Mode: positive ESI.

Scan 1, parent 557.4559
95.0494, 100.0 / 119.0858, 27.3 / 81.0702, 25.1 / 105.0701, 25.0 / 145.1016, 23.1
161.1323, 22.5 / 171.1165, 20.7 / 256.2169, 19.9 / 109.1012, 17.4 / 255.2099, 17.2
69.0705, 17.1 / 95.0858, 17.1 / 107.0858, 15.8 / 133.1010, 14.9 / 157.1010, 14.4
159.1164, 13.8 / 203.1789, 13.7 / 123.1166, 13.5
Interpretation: Best ion formula, uncertain: C36H61O4+. tR 5.2 min.
Peak assignments: 69.0705: C5H9+; 81.0702: C6H9+; 95.0494: C6H7O+; 95.0858: C7H11+; 105.0701: C8H9+; 107.0858: C8H11+; 109.1012: C8H13+; 119.0858: C9H11+; 123.1166: C9H15+; 133.1010: C10H13+; 145.1016: C11H13+; 157.1010: C12H13+; 159.1164: C12H15+; 161.1323: C12H17+; 171.1165: C13H15+; 203.1789: C15H23+; 255.2099: C19H27+

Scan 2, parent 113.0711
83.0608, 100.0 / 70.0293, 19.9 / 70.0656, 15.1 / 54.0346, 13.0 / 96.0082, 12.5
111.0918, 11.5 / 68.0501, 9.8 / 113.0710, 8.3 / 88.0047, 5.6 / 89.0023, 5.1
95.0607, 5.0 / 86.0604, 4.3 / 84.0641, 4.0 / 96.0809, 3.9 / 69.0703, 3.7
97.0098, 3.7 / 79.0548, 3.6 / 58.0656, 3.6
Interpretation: Likely formula C5H8N2O ([M+H]+, ion C5H9N2O+). tR 5.2 min.
Peak assignments: 54.0346: C3H4N+ loss of C2H5NO; 68.0501: C4H6N+ loss of CH3NO; 70.0293: C3H4NO+ loss of C2H5N; 70.0656: C4H8N+ loss of HNCO; 83.0608: C4H7N2+ loss of CH2O; 86.0604: C4H8NO+ loss of HCN; 95.0607: C5H7N2+ loss of H2O; 113.0710: C5H9N2O+ (precursor)

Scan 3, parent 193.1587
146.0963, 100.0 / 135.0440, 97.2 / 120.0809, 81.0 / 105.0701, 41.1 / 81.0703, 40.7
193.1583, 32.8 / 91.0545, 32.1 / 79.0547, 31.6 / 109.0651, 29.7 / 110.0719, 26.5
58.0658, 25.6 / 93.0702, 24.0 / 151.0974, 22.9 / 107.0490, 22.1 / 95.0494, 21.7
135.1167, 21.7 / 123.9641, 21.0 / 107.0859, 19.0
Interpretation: Small ions: 135.1167 C10H15+, 120.0809 C8H10N+, 109.0651 C7H9O+, 107.0859 C8H11+, 105.0701 C8H9+, 93.0702 C7H9+, 91.0545 C7H7+, 81.0703 C6H9+, 79.0547 C6H7+. No confident formula. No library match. tR 5.3 min.

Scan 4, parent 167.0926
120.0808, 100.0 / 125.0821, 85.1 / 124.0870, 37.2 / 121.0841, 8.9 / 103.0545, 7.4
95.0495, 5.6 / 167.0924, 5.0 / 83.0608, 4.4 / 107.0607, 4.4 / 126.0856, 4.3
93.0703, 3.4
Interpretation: Composition C7H11N4O+; not identified further. tR 5.3 min.
Peak assignments: 83.0608: C4H7N2+ loss of C3H4N2O; 107.0607: C6H7N2+ loss of CH4N2O; 124.0870: C6H10N3+ loss of HNCO; 125.0821: C5H9N4+ loss of C2H2O; 167.0924: C7H11N4O+ (precursor)

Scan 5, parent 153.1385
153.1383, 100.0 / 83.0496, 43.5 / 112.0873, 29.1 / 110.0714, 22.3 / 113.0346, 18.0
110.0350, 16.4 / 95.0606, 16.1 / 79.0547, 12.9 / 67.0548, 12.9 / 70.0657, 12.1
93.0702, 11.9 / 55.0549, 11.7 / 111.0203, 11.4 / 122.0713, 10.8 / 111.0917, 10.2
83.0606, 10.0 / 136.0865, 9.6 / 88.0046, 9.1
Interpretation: Composition C9H17N2+; not identified further. This scan alone may not settle the call. tR 5.3 min.

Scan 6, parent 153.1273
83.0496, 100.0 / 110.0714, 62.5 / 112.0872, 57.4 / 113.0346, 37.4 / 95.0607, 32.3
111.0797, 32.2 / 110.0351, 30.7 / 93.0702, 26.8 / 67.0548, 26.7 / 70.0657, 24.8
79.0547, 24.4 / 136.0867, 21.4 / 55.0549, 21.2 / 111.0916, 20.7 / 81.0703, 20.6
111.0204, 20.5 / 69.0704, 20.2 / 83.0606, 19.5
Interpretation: Losses from the precursor: C3H6 to 111.0797. Small ions: 111.0916 C6H11N2+, 95.0607 C5H7N2+, 93.0702 C7H9+, 83.0606 C4H7N2+, 83.0496 C5H7O+, 81.0703 C6H9+, 79.0547 C6H7+, 69.0704 C5H9+, 67.0548 C5H7+, 55.0549 C4H7+. No confident formula. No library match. tR 5.3 min.

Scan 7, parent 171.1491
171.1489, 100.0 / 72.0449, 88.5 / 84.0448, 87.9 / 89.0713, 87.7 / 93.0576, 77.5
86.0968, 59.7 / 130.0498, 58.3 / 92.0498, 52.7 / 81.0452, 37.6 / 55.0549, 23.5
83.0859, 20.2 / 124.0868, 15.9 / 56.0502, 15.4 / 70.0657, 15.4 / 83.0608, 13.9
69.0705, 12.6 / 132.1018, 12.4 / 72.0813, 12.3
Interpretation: Best ion formula, uncertain: C9H19N2O+. tR 5.3 min.
Peak assignments: 55.0549: C4H7+; 56.0502: C3H6N+; 69.0705: C5H9+; 70.0657: C4H8N+; 72.0449: C3H6NO+ loss of C6H13N; 72.0813: C4H10N+ loss of C5H9NO; 81.0452: C4H5N2+ loss of C5H14O; 83.0608: C4H7N2+ loss of C5H12O; 83.0859: C6H11+ loss of C3H8N2O; 84.0448: C4H6NO+ loss of C5H13N; 86.0968: C5H12N+ loss of C4H7NO; 89.0713: C3H9N2O+ loss of C6H10; 92.0498: C6H6N+ loss of C3H13NO; 93.0576: C6H7N+•; 171.1489: C9H19N2O+ (precursor)

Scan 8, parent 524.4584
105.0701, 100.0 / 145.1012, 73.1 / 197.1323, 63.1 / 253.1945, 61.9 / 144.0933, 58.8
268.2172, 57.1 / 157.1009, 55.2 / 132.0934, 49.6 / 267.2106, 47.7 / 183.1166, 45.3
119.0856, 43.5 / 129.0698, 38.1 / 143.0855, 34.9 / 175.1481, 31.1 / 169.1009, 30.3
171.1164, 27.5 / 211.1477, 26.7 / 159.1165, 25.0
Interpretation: Small ions: 171.1164 C13H15+, 169.1009 C13H13+, 159.1165 C12H15+, 157.1009 C12H13+, 145.1012 C11H13+, 143.0855 C11H11+, 129.0698 C10H9+, 119.0856 C9H11+, 105.0701 C8H9+. Tentative formulas, best first: C32H63NO2P+ 0.08. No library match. tR 5.3 min.

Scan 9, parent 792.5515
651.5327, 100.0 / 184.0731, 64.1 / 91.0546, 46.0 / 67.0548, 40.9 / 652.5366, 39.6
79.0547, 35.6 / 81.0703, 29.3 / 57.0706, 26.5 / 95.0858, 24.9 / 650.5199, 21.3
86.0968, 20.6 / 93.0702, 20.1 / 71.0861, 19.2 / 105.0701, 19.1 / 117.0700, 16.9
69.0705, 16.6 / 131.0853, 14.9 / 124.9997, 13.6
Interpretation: Best ion formula, uncertain: C45H79NO8P+. tR 5.5 min.
Peak assignments: 57.0706: C4H9+; 67.0548: C5H7+; 69.0705: C5H9+; 71.0861: C5H11+; 79.0547: C6H7+; 81.0703: C6H9+; 86.0968: C5H12N+; 91.0546: C7H7+; 93.0702: C7H9+; 95.0858: C7H11+; 105.0701: C8H9+; 117.0700: C9H9+; 124.9997: C2H6O4P+; 131.0853: C10H11+; 184.0731: C5H15NO4P+

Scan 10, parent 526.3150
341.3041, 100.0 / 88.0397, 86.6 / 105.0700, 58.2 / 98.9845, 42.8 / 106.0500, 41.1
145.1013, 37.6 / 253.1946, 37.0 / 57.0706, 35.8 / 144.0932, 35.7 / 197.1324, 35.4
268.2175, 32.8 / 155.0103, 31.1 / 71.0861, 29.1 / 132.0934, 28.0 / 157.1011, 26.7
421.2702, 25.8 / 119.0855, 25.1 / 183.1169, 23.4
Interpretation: Tentatively the lipid LPS 18:0 (C24H48NO9P, [M+H]+). This scan alone may not settle the call. tR 5.5 min.
Peak assignments: 57.0706: C4H9+; 71.0861: C5H11+; 88.0397: C3H6NO2+; 98.9845: H4O4P+; 105.0700: C8H9+; 106.0500: C3H8NO3+; 119.0855: C9H11+; 145.1013: C11H13+; 155.0103: C3H8O5P+; 157.1011: C12H13+; 183.1169: C14H15+; 197.1324: C15H17+; 268.2175: C20H28+•; 341.3041: C21H41O3+; 421.2702: C21H42O6P+

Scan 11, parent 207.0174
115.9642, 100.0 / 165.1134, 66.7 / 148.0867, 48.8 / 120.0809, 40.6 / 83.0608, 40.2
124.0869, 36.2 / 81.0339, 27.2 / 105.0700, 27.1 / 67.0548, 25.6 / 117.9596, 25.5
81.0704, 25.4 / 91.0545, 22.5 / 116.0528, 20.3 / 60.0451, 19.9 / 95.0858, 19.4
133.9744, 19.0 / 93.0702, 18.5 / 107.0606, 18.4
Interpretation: Reads as inorganic or metal-containing ion. This scan alone may not settle the call. tR 5.6 min.

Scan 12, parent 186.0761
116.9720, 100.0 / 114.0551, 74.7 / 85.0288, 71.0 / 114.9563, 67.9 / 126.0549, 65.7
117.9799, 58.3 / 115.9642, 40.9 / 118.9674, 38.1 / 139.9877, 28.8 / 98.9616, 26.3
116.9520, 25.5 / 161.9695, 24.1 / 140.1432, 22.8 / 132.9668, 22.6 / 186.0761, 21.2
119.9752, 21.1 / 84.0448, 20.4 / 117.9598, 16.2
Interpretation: Composition C8H12NO4+; not identified further. This scan alone may not settle the call. Much of the strong signal is not assigned to this ion. tR 5.6 min.

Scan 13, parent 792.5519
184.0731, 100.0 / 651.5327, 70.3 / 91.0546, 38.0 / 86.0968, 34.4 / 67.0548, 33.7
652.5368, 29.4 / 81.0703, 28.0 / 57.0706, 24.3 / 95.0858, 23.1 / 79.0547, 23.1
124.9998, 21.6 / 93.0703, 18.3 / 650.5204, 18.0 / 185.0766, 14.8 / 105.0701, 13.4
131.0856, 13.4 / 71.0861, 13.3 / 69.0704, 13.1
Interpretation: Best ion formula, uncertain: C45H79NO8P+. Class: Glycerophospholipids. tR 5.6 min.
Peak assignments: 57.0706: C4H9+; 67.0548: C5H7+; 69.0704: C5H9+; 71.0861: C5H11+; 79.0547: C6H7+; 81.0703: C6H9+; 86.0968: C5H12N+; 91.0546: C7H7+; 93.0703: C7H9+; 95.0858: C7H11+; 105.0701: C8H9+; 124.9998: C2H6O4P+; 131.0856: C10H11+; 184.0731: C5H15NO4P+

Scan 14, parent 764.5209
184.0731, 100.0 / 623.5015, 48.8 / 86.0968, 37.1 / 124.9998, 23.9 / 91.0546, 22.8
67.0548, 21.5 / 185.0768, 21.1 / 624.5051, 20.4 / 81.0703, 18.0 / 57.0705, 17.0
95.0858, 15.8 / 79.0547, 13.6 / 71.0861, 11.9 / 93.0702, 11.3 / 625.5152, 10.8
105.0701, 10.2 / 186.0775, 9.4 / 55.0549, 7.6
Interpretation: Best ion formula, uncertain: C43H75NO8P+. tR 5.7 min.
Peak assignments: 55.0549: C4H7+; 57.0705: C4H9+; 67.0548: C5H7+; 71.0861: C5H11+; 79.0547: C6H7+; 81.0703: C6H9+; 86.0968: C5H12N+; 91.0546: C7H7+; 93.0702: C7H9+; 95.0858: C7H11+; 105.0701: C8H9+; 124.9998: C2H6O4P+; 184.0731: C5H15NO4P+

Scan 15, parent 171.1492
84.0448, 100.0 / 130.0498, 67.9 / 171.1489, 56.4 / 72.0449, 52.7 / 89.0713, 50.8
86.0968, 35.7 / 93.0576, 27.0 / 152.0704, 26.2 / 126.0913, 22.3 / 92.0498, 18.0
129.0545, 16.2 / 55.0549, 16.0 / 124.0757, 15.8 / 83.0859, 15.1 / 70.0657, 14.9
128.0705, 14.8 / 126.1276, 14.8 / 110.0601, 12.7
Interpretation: Best ion formula, uncertain: C9H19N2O+. tR 5.7 min.
Peak assignments: 55.0549: C4H7+; 70.0657: C4H8N+; 72.0449: C3H6NO+ loss of C6H13N; 83.0859: C6H11+ loss of C3H8N2O; 84.0448: C4H6NO+ loss of C5H13N; 86.0968: C5H12N+ loss of C4H7NO; 89.0713: C3H9N2O+ loss of C6H10; 92.0498: C6H6N+ loss of C3H13NO; 93.0576: C6H7N+•; 126.0913: C7H12NO+ loss of C2H7N; 126.1276: C8H16N+ loss of CH3NO; 171.1489: C9H19N2O+ (precursor)

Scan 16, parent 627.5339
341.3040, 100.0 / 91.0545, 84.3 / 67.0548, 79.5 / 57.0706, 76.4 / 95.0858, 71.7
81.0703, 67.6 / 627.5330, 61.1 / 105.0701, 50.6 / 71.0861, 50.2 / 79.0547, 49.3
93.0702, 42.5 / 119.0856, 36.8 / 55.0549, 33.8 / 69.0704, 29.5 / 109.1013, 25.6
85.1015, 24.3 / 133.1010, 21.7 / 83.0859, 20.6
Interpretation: Small ions: 133.1010 C10H13+, 119.0856 C9H11+, 109.1013 C8H13+, 105.0701 C8H9+, 95.0858 C7H11+, 93.0702 C7H9+, 91.0545 C7H7+, 85.1015 C6H13+, 83.0859 C6H11+, 81.0703 C6H9+, 79.0547 C6H7+, 71.0861 C5H11+, 69.0704 C5H9+, 67.0548 C5H7+, 57.0706 C4H9+, 55.0549 C4H7+. No confident formula. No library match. tR 5.7 min.

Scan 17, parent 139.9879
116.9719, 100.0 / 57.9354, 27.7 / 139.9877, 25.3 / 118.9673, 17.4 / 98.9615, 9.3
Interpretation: Reads as inorganic or metal-containing ion. tR 5.7 min.

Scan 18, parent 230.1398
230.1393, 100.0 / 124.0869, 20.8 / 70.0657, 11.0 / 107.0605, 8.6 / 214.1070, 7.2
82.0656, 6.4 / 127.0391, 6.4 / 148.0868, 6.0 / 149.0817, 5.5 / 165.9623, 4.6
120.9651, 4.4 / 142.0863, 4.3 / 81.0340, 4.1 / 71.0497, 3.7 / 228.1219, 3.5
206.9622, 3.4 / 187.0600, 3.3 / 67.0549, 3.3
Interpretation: Best ion formula, uncertain: C12H16N5+. This scan alone may not settle the call. tR 5.8 min.

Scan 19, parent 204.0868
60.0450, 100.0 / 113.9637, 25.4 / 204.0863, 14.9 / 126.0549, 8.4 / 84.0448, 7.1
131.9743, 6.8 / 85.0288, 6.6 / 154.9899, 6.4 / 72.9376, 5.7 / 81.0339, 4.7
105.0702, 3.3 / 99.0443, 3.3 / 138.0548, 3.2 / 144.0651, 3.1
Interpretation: Composition C8H14NO5+; not identified further. This scan alone may not settle the call. tR 5.8 min.
Candidates for C8H15NO6 [M+H-H2O]+, with the chance of each: N-Acetyl-glucopyranosylamine, CC(=O)NC1OC(CO)C(O)C(O)C1O: 0.09; N-acetylglucosamine, CC(=O)NC1C(O)OC(CO)C(O)C1O: 0.03; none of these: 0.88
Peak assignments: 60.0450: C2H6NO+; 81.0339: C5H5O+; 84.0448: C4H6NO+; 85.0288: C4H5O2+; 126.0549: C6H8NO2+ loss of C2H6O3; 204.0863: C8H14NO5+ (precursor)

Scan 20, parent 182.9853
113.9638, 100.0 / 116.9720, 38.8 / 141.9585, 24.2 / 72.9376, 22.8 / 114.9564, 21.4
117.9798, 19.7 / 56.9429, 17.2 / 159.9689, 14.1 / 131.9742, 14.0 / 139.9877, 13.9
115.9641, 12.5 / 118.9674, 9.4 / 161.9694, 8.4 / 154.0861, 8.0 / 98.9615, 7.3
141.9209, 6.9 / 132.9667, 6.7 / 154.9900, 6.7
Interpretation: Reads as inorganic or metal-containing ion. tR 5.8 min.

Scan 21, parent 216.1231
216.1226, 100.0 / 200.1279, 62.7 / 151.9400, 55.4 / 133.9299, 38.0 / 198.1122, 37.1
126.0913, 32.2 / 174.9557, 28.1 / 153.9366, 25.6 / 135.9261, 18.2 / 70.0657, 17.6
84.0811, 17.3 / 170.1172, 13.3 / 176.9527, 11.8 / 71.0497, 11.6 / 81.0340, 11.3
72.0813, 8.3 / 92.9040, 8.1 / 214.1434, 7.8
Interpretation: Composition C10H18NO4+; not identified further. This scan alone may not settle the call. tR 5.8 min.

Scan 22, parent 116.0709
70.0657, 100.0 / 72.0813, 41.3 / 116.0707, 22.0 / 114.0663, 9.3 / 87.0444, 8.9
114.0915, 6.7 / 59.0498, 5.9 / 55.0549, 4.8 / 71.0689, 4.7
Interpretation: Tentatively Proline, O=C(O)C1CCCN1 (C5H9NO2, [M+H]+). Class: Carboxylic acids and derivatives. tR 5.8 min.
Candidates for C5H9NO2 [M+H]+, with the chance of each: Proline, O=C(O)C1CCCN1: 0.68; 2-imino-3-methylbutanoic acid, CC(C)C(=N)C(=O)O: 0.04; 2-(prop-1-enylamino)acetic acid, CC=CNCC(=O)O: 0.03; none of these: 0.25
Peak assignments: 55.0549: C4H7+ loss of CH3NO2; 59.0498: C3H7O+ loss of C2H3NO; 70.0657: C4H8N+ loss of CH2O2; 72.0813: C4H10N+ loss of CO2; 87.0444: C4H7O2+ loss of CH3N; 116.0707: C5H10NO2+ (precursor)

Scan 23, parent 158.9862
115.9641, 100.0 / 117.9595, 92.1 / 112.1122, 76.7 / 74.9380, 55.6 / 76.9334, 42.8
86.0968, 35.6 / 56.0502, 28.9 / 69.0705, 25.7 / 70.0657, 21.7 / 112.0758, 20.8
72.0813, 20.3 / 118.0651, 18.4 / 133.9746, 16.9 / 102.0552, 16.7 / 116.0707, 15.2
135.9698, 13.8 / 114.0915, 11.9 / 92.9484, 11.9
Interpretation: Reads as inorganic or metal-containing ion. This scan alone may not settle the call. tR 5.8 min.

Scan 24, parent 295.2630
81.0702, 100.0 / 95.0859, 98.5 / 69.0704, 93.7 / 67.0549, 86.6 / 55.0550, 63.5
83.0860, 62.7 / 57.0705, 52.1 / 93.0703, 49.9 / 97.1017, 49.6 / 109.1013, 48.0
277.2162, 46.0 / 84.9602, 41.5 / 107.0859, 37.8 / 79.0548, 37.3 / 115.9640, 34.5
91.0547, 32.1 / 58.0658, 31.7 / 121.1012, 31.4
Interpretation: Small ions: 121.1012 C9H13+, 109.1013 C8H13+, 107.0859 C8H11+, 97.1017 C7H13+, 95.0859 C7H11+, 93.0703 C7H9+, 91.0547 C7H7+, 83.0860 C6H11+, 81.0702 C6H9+, 79.0548 C6H7+, 69.0704 C5H9+, 67.0549 C5H7+, 58.0658 C3H8N+, 57.0705 C4H9+, 55.0550 C4H7+. No confident formula. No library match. tR 5.8 min.

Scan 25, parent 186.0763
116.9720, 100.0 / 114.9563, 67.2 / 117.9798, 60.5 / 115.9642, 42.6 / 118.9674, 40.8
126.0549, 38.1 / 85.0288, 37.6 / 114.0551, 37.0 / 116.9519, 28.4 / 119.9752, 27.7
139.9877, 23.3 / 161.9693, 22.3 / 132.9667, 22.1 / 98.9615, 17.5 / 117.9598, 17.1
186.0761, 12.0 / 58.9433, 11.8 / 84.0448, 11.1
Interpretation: Best ion formula, uncertain: C8H12NO4+. Another ion of the same compound would help confirm this. Much of the strong signal is not assigned to this ion. tR 5.8 min.

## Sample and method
Organism: Mus musculus
MS platform: Q Exactive Plus
Study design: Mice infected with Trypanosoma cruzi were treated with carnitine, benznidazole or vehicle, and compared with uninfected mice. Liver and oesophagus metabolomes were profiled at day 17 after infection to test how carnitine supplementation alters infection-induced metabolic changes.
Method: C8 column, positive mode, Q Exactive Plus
Health: acute Chagas disease
Strain: C3H/HeJ
Treatment: infected, vehicle (water)
Material: liver
Time: 17 days after infection
Project: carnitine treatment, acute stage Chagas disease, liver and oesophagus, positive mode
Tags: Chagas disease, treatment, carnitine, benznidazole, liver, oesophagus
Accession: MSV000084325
